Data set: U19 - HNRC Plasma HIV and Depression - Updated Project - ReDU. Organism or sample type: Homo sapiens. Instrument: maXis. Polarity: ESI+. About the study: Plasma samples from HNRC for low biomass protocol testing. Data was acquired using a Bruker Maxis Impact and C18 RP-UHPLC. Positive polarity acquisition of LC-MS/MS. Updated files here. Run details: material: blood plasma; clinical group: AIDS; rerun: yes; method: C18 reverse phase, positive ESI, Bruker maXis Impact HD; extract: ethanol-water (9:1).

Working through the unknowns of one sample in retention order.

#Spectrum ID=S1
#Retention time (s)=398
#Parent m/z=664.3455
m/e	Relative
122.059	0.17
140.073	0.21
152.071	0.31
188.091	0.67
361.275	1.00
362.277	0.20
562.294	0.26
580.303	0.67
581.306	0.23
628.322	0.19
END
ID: C31H55NO12P+; most likely C31H54NO12P as [M+H]+. No structure assigned. Confidence 0.81.
Fragment ions: 152.071 C8H10NO2+; 188.091 C8H14NO4+; 361.275 C23H37O3+; 562.294 C30H45NO7P+ (loss of CH10O5); 580.303 C30H47NO8P+ (loss of CH8O4); 628.322 C31H51NO10P+ (loss of 2 H2O)
Candidates for C31H54NO12P [M+H]+, with the chance of each: 0.13 CCCCCC=CCC=CCC=CCC=CCCCC(=O)OC(CO)COP(=O)(O)OCCNCC1(O)OCC(O)C(O)C1O (in silico); 0.06 CCCCCC=CCC=CCC=CCC=CCCCC(=O)OCC(O)COP(=O)(O)OCCNCC1(O)OCC(O)C(O)C1O (in silico); 0.81 not listed

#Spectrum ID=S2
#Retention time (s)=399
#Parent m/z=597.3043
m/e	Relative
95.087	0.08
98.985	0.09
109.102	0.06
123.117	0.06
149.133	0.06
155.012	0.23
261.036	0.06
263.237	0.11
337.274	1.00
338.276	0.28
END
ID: A weak lead: LPI 18:2, C27H49O12P, [M+H]+. Confidence 0.66.
Fragment ions: 123.117 C9H15+; 149.133 C11H17+; 261.036 C6H14O9P+; 263.237 C18H31O+; 337.274 C21H37O3+

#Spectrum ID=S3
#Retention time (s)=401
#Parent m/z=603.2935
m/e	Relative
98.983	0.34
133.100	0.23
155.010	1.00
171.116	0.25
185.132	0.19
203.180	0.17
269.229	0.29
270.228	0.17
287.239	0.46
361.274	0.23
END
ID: Tentative composition C29H48O11P+. Confidence 0.69.
Fragment ions: 98.983 H4O4P+; 133.100 C10H13+; 155.010 C3H8O5P+; 171.116 C13H15+; 185.132 C14H17+; 203.180 C15H23+; 361.274 C23H37O3+

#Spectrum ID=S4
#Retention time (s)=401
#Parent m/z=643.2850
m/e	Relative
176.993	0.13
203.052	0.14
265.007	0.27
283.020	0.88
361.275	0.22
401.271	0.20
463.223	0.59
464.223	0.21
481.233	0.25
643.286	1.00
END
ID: A weak lead: LPI 20:4, C29H49O12P, [M+Na]+. Confidence 0.57.
Fragment ions: 176.993 C3H7NaO5P+; 203.052 C6H12NaO6+; 361.275 C23H37O3+; 463.223 C23H37NaO6P+ (loss of C6H12O6); 481.233 C23H39NaO7P+ (loss of C6H10O5); 643.286 precursor

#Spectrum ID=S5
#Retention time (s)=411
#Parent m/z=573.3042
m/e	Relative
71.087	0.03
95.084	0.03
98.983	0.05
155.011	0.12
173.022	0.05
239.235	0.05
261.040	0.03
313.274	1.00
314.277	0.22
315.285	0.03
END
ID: Probably LPI 16:0, C25H49O12P, as [M+H]+. Confidence 0.90.
Fragment ions: 155.011 C3H8O5P+; 173.022 C3H10O6P+; 313.274 C19H37O3+

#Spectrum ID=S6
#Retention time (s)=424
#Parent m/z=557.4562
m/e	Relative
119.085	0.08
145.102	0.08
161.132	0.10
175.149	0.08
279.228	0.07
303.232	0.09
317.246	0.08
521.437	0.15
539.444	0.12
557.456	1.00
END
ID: Tentative composition C36H61O4+. Confidence 0.88.
Fragment ions: 119.085 C9H11+; 145.102 C11H13+; 161.132 C12H17+; 175.149 C13H19+; 303.232 C20H31O2+; 317.246 C21H33O2+; 521.437 C36H57O2+ (loss of 2 H2O); 539.444 C36H59O3+ (loss of H2O); 557.456 precursor
Candidates for C36H60O4 [M+H]+, with the chance of each: 0.04 CCC=CCC=CCC=CCC=CCC=CCCCCCC(=O)OC(CCCCCCC)CCCCCC(=O)O; 0.04 CCC=CCC=CCC=CCC=CCC=CCCCCCC(=O)OC(CCCCC)CCCCCCCC(=O)O; 0.04 CCC=CCC=CCC=CCC=CCC=CCCCCCC(=O)OC(CCCCCC)CCCCCCC(=O)O; 0.88 not listed

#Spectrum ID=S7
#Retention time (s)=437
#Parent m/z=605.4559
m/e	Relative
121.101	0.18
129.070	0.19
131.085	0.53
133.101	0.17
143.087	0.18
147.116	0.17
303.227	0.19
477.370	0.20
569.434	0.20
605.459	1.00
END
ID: Tentative composition C40H61O4+. Confidence 0.80.
Fragment ions: 121.101 C9H13+; 129.070 C10H9+; 131.085 C10H11+; 133.101 C10H13+; 147.116 C11H15+; 569.434 C40H57O2+ (loss of 2 H2O); 605.459 precursor

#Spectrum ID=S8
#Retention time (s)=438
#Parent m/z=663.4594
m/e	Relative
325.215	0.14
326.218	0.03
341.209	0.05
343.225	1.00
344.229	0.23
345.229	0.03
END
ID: Tentative composition C40H64NaO6+. This scan alone may not settle the call. Confidence 0.71.
Fragment ions: 341.209 C20H30NaO3+

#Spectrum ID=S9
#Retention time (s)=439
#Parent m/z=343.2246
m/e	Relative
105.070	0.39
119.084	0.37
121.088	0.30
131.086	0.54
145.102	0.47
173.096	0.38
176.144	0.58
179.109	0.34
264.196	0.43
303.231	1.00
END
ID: Small ions: 145.102 C11H13+, 131.086 C10H11+, 105.070 C8H9+.

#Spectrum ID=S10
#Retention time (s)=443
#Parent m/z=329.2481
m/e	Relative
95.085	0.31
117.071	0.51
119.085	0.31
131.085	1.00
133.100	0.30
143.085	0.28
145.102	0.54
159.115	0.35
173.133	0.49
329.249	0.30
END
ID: Probably FA 22:5;O, C22H34O3, as [M+H-H2O]+. Confidence 0.82.
Fragment ions: 95.085 C7H11+; 117.071 C9H9+; 119.085 C9H11+; 131.085 C10H11+ (loss of C12H22O2); 133.100 C10H13+ (loss of C12H20O2); 143.085 C11H11+ (loss of C11H22O2); 145.102 C11H13+ (loss of C11H20O2); 173.133 C13H17+ (loss of C9H16O2); 329.249 precursor

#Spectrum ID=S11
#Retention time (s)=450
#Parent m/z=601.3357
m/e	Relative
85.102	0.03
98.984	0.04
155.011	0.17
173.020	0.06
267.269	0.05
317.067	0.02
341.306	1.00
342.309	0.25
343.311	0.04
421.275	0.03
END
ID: Probably LPI 18:0, C27H53O12P, as [M+H]+. Confidence 0.78.
Fragment ions: 98.984 H4O4P+; 155.011 C3H8O5P+; 173.020 C3H10O6P+; 341.306 C21H41O3+

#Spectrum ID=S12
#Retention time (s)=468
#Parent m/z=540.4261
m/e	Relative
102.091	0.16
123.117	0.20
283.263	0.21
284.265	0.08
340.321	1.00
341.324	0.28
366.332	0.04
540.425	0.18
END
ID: C31H58NO6+; most likely C31H57NO6 as [M+H]+. No structure assigned. Class: Fatty Acyls. Confidence 0.81.
Fragment ions: 102.091 C5H12NO+; 123.117 C9H15+; 283.263 C18H35O2+; 340.321 C21H42NO2+; 540.425 precursor
Candidates for C31H57NO6 [M+H]+, with the chance of each: 0.23 CCCCCCCCCCCCCCCC(=O)OCCN1C(C)(C)CC(OC(=O)CCC(=O)O)CC1(C)C (in silico); 0.77 not listed

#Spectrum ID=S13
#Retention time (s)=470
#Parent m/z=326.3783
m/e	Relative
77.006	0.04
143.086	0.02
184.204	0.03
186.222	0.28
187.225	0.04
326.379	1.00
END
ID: [M]+ of C22H48N; probably Didecyl-dimethylammonium, CCCCCCCCCC[N+](C)(C)CCCCCCCCCC or a near isomer. Class: Organonitrogen compounds. Confidence 0.81.
Fragment ions: 186.222 C12H28N+ (loss of C10H20); 326.379 precursor
Candidates for C22H48N [M]+, with the chance of each: 0.45 Didecyl-dimethylammonium, CCCCCCCCCC[N+](C)(C)CCCCCCCCCC; 0.55 not listed

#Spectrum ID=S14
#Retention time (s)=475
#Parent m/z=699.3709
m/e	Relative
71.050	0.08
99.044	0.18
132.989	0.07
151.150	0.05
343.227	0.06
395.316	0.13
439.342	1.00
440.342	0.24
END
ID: Formula candidates: C37H56NaO11+ (85% of fragment height); C34H55N2O13+ (77% of fragment height). Small ions: 99.044 C5H7O2+.

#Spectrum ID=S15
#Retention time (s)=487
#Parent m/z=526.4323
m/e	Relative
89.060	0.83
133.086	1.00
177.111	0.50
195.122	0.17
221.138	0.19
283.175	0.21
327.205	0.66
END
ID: Tentative composition C27H60NO8+. This spectrum alone may not be enough to confirm it. Confidence 0.69.
Fragment ions: 195.122 C8H19O5+; 283.175 C12H27O7+
Candidates for C27H56O8 [M+NH4]+, with the chance of each: 0.11 CCCCCCCCCCCCCOCCOCCOCCOCCOCCOCCOCCO; 0.09 CC(C)CCCCCCCCCCOCCOCCOCCOCCOCCOCCOCCO; 0.80 not listed

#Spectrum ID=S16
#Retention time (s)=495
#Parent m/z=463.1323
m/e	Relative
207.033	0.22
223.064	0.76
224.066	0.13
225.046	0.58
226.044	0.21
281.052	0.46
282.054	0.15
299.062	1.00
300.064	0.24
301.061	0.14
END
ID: No annotation.

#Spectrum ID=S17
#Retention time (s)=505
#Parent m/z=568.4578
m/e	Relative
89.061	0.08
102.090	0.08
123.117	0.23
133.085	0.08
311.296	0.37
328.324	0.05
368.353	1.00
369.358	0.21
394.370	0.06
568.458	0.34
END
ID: C33H62NO6+; most likely C33H61NO6 as [M+H]+. No structure assigned. Confidence 0.84.
Fragment ions: 123.117 C9H15+; 311.296 C20H39O2+; 368.353 C23H46NO2+; 568.458 precursor
Candidates for C33H61NO6 [M+H]+, with the chance of each: 0.21 CCCCCCCCCCCCCCCCCC(=O)OCCN1C(C)(C)CC(OC(=O)CCC(=O)O)CC1(C)C (in silico); 0.79 not listed

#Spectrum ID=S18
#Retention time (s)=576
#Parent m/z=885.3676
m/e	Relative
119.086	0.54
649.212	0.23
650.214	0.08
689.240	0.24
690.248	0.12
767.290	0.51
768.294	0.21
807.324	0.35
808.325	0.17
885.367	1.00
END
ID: [M+H]+ of C53H58O8P2; best candidate, uncertain: CC(C)(c1ccccc1)c1ccc(OP2(=O)OCC3(CO2)COP(=O)(Oc2ccc(C(C)(C)c4ccccc4)cc2C(C)(C)c2ccccc2)OC3)c(C(C)(C)c2ccccc2)c1. Confidence 0.55.
Fragment ions: 119.086 C9H11+; 689.240 C38H43O8P2+ (loss of C15H16); 807.324 C47H53O8P2+ (loss of C6H6); 885.367 precursor
Candidates for C53H58O8P2 [M+H]+, with the chance of each: 0.55 CC(C)(c1ccccc1)c1ccc(OP2(=O)OCC3(CO2)COP(=O)(Oc2ccc(C(C)(C)c4ccccc4)cc2C(C)(C)c2ccccc2)OC3)c(C(C)(C)c2ccccc2)c1; 0.45 not listed

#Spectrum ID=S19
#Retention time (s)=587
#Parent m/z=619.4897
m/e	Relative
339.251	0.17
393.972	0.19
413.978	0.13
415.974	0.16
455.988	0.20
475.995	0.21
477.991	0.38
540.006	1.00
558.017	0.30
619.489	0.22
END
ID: Tentative composition C36H68NaO6+. Another ion of the same compound would help confirm this. Some main peaks are unassigned, so the spectrum may be mixed.

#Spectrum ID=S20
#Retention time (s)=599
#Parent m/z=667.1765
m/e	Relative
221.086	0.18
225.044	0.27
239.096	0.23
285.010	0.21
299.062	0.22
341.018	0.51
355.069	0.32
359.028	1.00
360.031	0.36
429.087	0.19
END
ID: Reads as siloxane background ion. Confidence 0.95.

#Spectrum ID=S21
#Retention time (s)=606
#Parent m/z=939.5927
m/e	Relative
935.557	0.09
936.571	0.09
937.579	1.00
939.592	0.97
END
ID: Tentative composition C49H89NaO13P+. This scan alone may not settle the call.

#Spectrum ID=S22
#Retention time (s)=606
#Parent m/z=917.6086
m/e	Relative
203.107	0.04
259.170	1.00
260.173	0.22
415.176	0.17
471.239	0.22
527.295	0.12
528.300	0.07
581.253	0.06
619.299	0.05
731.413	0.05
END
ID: A weak lead: PI 40:3, C49H89O13P, [M+H]+. Another ion of the same compound would help confirm this. Confidence 0.69.
Fragment ions: 203.107 C13H15O2+; 259.170 C17H23O2+; 415.176 C23H27O7+; 471.239 C27H35O7+; 731.413 C37H64O12P+ (loss of C12H26O)

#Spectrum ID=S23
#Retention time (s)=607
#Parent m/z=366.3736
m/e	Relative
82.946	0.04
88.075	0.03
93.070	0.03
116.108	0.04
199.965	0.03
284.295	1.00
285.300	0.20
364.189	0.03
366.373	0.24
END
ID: [M+H]+ of C24H47NO; probably N-cyclohexyloctadecanamide, CCCCCCCCCCCCCCCCCC(=O)NC1CCCCC1 or a near isomer. Confidence 0.77.
Fragment ions: 284.295 C18H38NO+ (loss of C6H10); 366.373 precursor
Candidates for C24H47NO [M+H]+, with the chance of each: 0.77 N-cyclohexyloctadecanamide, CCCCCCCCCCCCCCCCCC(=O)NC1CCCCC1; 0.23 not listed

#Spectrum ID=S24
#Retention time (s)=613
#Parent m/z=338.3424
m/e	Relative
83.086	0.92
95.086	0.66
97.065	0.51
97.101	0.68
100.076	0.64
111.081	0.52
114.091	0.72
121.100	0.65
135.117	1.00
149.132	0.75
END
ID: C22H44NO+; most likely C22H43NO as [M+H]+. No structure assigned. Class: Fatty Acyls. Confidence 0.96.
Fragment ions: 83.086 C6H11+; 95.086 C7H11+; 97.065 C6H9O+; 97.101 C7H13+; 100.076 C5H10NO+; 111.081 C7H11O+; 114.091 C6H12NO+; 121.100 C9H13+; 135.117 C10H15+; 149.132 C11H17+ (loss of C11H27NO)

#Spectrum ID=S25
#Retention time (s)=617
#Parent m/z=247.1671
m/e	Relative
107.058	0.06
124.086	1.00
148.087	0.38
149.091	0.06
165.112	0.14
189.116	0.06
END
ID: Tentative composition C12H19N6+. Confidence 0.74.
Fragment ions: 124.086 C6H10N3+ (loss of C6H9N3); 148.087 C8H10N3+ (loss of C4H9N3)

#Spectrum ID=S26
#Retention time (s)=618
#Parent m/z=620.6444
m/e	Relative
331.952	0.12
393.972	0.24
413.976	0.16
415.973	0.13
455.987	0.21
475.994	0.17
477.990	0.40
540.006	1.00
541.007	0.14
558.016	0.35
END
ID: Reads as inorganic or metal-containing ion. This scan alone may not settle the call. Confidence 0.75.

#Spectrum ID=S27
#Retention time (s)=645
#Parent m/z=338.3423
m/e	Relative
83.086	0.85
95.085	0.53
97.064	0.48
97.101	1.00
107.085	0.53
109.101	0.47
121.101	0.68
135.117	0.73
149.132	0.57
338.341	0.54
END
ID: C22H44NO+; most likely C22H43NO as [M+H]+. No structure assigned. Class: Fatty Acyls. Confidence 0.96.
Fragment ions: 83.086 C6H11+; 95.085 C7H11+; 97.064 C6H9O+; 97.101 C7H13+; 107.085 C8H11+; 109.101 C8H13+; 121.101 C9H13+; 135.117 C10H15+; 149.132 C11H17+ (loss of C11H27NO); 338.341 precursor

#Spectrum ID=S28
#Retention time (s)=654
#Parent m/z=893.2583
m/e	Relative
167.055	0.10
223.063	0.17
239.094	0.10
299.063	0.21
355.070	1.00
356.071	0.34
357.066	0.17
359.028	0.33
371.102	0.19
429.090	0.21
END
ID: Reads as siloxane background ion. Confidence 0.95.

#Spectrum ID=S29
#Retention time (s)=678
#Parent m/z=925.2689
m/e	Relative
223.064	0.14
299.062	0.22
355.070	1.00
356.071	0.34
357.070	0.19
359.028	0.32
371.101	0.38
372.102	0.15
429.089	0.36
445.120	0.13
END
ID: Reads as siloxane background ion. Confidence 0.95.

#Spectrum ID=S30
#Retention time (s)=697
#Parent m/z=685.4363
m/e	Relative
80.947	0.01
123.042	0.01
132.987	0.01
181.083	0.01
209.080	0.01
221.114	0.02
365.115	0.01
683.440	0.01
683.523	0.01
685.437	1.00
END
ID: Tentative composition C42H63NaO4P+. Another ion of the same compound would help confirm this.
